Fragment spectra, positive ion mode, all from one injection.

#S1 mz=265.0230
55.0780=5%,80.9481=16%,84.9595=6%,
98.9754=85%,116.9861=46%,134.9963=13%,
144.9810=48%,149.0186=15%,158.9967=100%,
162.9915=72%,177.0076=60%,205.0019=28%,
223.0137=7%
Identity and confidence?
Probably not a sample metabolite as such: calcium adduct ion, CaC7H13O8+. (p = 0.92). Retention 0.4 min.

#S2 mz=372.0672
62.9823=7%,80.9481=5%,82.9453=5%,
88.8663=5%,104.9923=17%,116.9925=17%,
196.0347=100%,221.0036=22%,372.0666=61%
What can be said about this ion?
Ranked ion formulas (unconfirmed): C15H19NO6PS+ 0.78. Top candidate: [M+H]+ of C15H18NO6PS. Mass differences fit C6H8O6 to 196.0347. Retention 0.5 min.

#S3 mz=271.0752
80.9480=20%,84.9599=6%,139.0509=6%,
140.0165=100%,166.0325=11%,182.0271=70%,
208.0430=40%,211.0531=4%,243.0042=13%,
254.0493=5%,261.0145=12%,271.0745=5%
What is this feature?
Tentatively 3-(Cystein-S-yl)paracetamol, CC(=O)Nc1ccc(O)c(SCC(N)C(=O)O)c1 (C11H14N2O4S, [M+H]+). Class: Carboxylic acids and derivatives. (p = 0.67). Retention 0.5 min.
Chance of each structure for C11H14N2O4S [M+H]+: 67% 3-(Cystein-S-yl)paracetamol, CC(=O)Nc1ccc(O)c(SCC(N)C(=O)O)c1 | 33% other
Fragment ions: 139.0509: C6H7N2O2+ | 140.0165: C6H6NOS+ | 166.0325: C8H8NOS+ | 182.0271: C8H8NO2S+ | 208.0430: C10H10NO2S+ | 211.0531: C9H11N2O2S+ | 254.0493: C11H12NO4S+ | 271.0745: C11H15N2O4S+ (precursor)

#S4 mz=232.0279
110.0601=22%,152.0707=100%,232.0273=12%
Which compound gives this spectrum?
Tentatively Paracetamol sulfate, CC(=O)Nc1ccc(OS(=O)(=O)O)cc1 (C8H9NO5S, [M+H]+). Class: Organic sulfuric acids and derivatives. (p = 0.62). Retention 0.5 min.
Chance of each structure for C8H9NO5S [M+H]+: 62% Paracetamol sulfate, CC(=O)Nc1ccc(OS(=O)(=O)O)cc1 | 3% (3-acetamidophenyl) hydrogen sulfate, CC(=O)Nc1cccc(OS(=O)(=O)O)c1 | 35% other
Fragment ions: 110.0601: C6H8NO+ | 152.0707: C8H10NO2+ | 232.0273: C8H10NO5S+ (precursor)

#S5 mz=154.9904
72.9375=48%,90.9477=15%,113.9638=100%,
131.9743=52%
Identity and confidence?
Reads as inorganic or metal-containing ion. (p = 0.80). Retention 0.8 min.

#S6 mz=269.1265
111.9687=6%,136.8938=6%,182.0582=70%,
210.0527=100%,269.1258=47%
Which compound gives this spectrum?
Best ion formula, uncertain: C14H18N2NaO2+. (p = 0.68). Retention 1.2 min.
Chance of each structure for C14H18N2O2 [M+Na]+: 11% Quinterenol, CC(C)NCC(O)c1ccc(O)c2ncccc12 | 89% other
Fragment ions: 182.0582: C10H9NNaO+ | 210.0527: C11H9NNaO2+ | 269.1258: C14H18N2NaO2+ (precursor)

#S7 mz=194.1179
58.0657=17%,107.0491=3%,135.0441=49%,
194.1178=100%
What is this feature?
Tentatively (4-carboxyphenyl)methyl-trimethylazanium, C[N+](C)(C)Cc1ccc(C(=O)O)cc1 (C11H16NO2, [M]+). (p = 0.58). Retention 1.3 min.
Chance of each structure for C11H16NO2 [M]+: 58% (4-carboxyphenyl)methyl-trimethylazanium, C[N+](C)(C)Cc1ccc(C(=O)O)cc1 | 6% (3-carboxyphenyl)methyl-trimethylazanium, C[N+](C)(C)Cc1cccc(C(=O)O)c1 | 36% other
Fragment ions: 58.0657: C3H8N+ | 107.0491: C7H7O+ | 135.0441: C8H7O2+ | 194.1178: C11H16NO2+ (precursor)

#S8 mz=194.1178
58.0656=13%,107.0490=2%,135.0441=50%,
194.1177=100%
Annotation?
Tentatively (4-carboxyphenyl)methyl-trimethylazanium, C[N+](C)(C)Cc1ccc(C(=O)O)cc1 (C11H16NO2, [M]+). (p = 0.58). Retention 1.8 min.
Chance of each structure for C11H16NO2 [M]+: 58% (4-carboxyphenyl)methyl-trimethylazanium, C[N+](C)(C)Cc1ccc(C(=O)O)cc1 | 6% (3-carboxyphenyl)methyl-trimethylazanium, C[N+](C)(C)Cc1cccc(C(=O)O)c1 | 36% other
Fragment ions: 58.0656: C3H8N+ | 107.0490: C7H7O+ | 135.0441: C8H7O2+ | 194.1177: C11H16NO2+ (precursor)

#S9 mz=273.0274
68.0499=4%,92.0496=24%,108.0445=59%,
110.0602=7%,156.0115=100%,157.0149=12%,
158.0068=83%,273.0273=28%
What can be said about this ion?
Not annotated. Retention 2.4 min.

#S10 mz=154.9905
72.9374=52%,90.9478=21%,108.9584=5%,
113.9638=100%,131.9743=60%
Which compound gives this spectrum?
Reads as inorganic or metal-containing ion. (p = 0.80). Retention 2.4 min.

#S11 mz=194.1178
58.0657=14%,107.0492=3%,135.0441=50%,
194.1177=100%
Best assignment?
Tentatively (4-carboxyphenyl)methyl-trimethylazanium, C[N+](C)(C)Cc1ccc(C(=O)O)cc1 (C11H16NO2, [M]+). (p = 0.58). Retention 2.9 min.
Chance of each structure for C11H16NO2 [M]+: 58% (4-carboxyphenyl)methyl-trimethylazanium, C[N+](C)(C)Cc1ccc(C(=O)O)cc1 | 6% (3-carboxyphenyl)methyl-trimethylazanium, C[N+](C)(C)Cc1cccc(C(=O)O)c1 | 36% other
Fragment ions: 58.0657: C3H8N+ | 107.0492: C7H7O+ | 135.0441: C8H7O2+ | 194.1177: C11H16NO2+ (precursor)

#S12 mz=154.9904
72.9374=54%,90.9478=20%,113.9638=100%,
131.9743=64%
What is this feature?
Reads as inorganic or metal-containing ion. (p = 0.80). Retention 2.9 min.

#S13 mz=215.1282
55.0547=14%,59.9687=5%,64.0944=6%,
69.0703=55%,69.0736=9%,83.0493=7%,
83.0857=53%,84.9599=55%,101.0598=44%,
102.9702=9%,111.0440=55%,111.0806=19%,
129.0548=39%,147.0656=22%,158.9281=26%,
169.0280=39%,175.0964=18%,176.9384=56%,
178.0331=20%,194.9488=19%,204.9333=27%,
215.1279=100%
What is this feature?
C11H19O4+; most likely C11H18O4 as [M+H]+. No structure assigned. This scan alone may not settle the call. (p = 0.77). Retention 3.0 min.
Chance of each structure for C11H18O4 [M+H]+: 21% 1,5-dioxacyclotridecane-6,13-dione, O=C1CCCCCCC(=O)OCCCO1 | 16% 2-methyl-1,4-dioxacyclododecane-5,12-dione, CC1COC(=O)CCCCCCC(=O)O1 | 63% other
Fragment ions: 55.0547: C4H7+ | 69.0703: C5H9+ | 83.0493: C5H7O+ | 83.0857: C6H11+ | 101.0598: C5H9O2+ | 111.0440: C6H7O2+ | 111.0806: C7H11O+ | 129.0548: C6H9O3+ | 147.0656: C6H11O4+ | 175.0964: C8H15O4+ | 215.1279: C11H19O4+ (precursor)

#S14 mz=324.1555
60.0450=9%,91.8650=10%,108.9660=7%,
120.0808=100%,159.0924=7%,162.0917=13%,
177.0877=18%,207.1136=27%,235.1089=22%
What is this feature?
[M+H]+ of C15H21N3O5; probably Phe-Ser-Ala, CC(NC(=O)C(CO)NC(=O)C(N)Cc1ccccc1)C(=O)O or a near isomer. (p = 0.72). Retention 3.1 min.
Chance of each structure for C15H21N3O5 [M+H]+: 72% Phe-Ser-Ala, CC(NC(=O)C(CO)NC(=O)C(N)Cc1ccccc1)C(=O)O | 28% other
Fragment ions: 60.0450: C2H6NO+ | 120.0808: C8H10N+ | 159.0924: C10H11N2+ | 162.0917: C10H12NO+ | 177.0877: C6H13N2O4+ | 207.1136: C11H15N2O2+ | 235.1089: C12H15N2O3+

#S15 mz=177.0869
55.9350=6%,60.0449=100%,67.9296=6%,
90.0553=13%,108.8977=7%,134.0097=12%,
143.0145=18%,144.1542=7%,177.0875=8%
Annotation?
Best ion formula, uncertain: C6H13N2O4+. Possibly formed in the source. (p = 0.88). Retention 3.1 min.
Fragment ions: 60.0449: C2H6NO+ | 90.0553: C3H8NO2+ | 177.0875: C6H13N2O4+ (precursor)

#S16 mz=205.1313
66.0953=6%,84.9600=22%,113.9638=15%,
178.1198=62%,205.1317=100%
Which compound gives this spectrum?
Best ion formula, uncertain: C10H18N2NaO+. (p = 0.79). Retention 3.1 min.
Fragment ions: 178.1198: C9H17NNaO+ | 205.1317: C10H18N2NaO+ (precursor)

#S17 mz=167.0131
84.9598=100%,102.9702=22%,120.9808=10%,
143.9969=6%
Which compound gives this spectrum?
Reads as inorganic or metal-containing ion. (p = 0.80). Retention 3.3 min.

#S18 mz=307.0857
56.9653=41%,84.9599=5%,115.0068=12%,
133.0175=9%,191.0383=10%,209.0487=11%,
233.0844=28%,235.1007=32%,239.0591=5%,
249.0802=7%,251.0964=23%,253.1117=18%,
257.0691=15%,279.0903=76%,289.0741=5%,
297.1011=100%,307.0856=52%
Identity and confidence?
Probably not a sample metabolite as such: calcium adduct ion, CaC14H19O5+. (p = 0.90). Retention 3.3 min.

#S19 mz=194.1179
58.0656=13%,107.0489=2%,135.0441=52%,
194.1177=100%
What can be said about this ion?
Tentatively (4-carboxyphenyl)methyl-trimethylazanium, C[N+](C)(C)Cc1ccc(C(=O)O)cc1 (C11H16NO2, [M]+). (p = 0.58). Retention 3.4 min.
Chance of each structure for C11H16NO2 [M]+: 58% (4-carboxyphenyl)methyl-trimethylazanium, C[N+](C)(C)Cc1ccc(C(=O)O)cc1 | 6% (3-carboxyphenyl)methyl-trimethylazanium, C[N+](C)(C)Cc1cccc(C(=O)O)c1 | 36% other
Fragment ions: 58.0656: C3H8N+ | 107.0489: C7H7O+ | 135.0441: C8H7O2+ | 194.1177: C11H16NO2+ (precursor)

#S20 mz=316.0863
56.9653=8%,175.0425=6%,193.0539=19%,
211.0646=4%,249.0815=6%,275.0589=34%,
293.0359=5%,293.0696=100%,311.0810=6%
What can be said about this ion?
Probably not a sample metabolite as such: calcium adduct ion, CaC15H18NO4+. (p = 0.67). Retention 3.4 min.

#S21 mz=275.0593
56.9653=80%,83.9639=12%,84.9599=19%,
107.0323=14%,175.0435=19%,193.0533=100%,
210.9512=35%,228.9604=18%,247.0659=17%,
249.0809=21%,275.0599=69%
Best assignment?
Probably not a sample metabolite as such: calcium adduct ion, CaC13H15O4+. (p = 0.83). Retention 3.4 min.

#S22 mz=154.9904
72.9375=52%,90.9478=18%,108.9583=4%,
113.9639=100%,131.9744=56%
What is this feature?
Reads as inorganic or metal-containing ion. (p = 0.80). Retention 3.7 min.

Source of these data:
Source: Homo sapiens
Instrument: Q Exactive
Sample metadata: material: blood serum; time: 14 days after diet start; treatment: Rox diet; clinical group: rheumatoid arthritis
Data set: Pilot Data - Human Rheumatoid arthritis
Tags: blood serum, blood plasma, fecal, human, metabolomics
